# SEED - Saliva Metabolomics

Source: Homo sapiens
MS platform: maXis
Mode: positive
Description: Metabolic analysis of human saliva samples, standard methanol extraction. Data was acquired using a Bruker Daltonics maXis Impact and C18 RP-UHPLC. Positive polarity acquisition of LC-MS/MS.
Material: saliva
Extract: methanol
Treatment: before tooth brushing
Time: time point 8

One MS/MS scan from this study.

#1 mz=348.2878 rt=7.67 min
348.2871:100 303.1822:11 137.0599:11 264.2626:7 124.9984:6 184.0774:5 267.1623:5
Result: Ion formula C20H39NNaO2+; adduct and structure open. This ion alone may not settle the call.
